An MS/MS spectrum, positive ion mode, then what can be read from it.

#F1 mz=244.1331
++++ 50-100%: 244.1323 [C15H18NO2+ precursor] | ++ 5-20%: 156.0804 [C11H10N+ (C4H8O2 lost)], 168.0787, 186.0905 [C12H12NO+ (C3H6O lost)], 211.0992 [C14H13NO+•] | + 0-5%: 130.0650 [C9H8N+ (C6H10O2 lost)], 141.0705 [C11H9+ (C4H9NO2 lost)], 143.0730 [C10H9N+•], 144.0795, 158.0598 [C10H8NO+ (C5H10O lost)], 158.0927, 159.0681 [C10H9NO+•], 167.0788, 169.0838, 173.0784, 182.0962 [C13H12N+ (C2H6O2 lost)], 185.0058, 196.0739, 212.1074 [C14H14NO+ (CH4O lost)]
Annotation?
Likely formula C15H17NO2 ([M+H]+, ion C15H18NO2+). Estimated probability 0.70. RT = 211 s

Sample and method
Source: Streptomyces coelicolor
Mass spectrometer: ESI-qQTOF Impact II
Sample metadata: extract: ethyl acetate crude extract; strain: M1146; medium: A1 medium; method: positive mode LC-MS/MS; genotype: host without cluster
Title: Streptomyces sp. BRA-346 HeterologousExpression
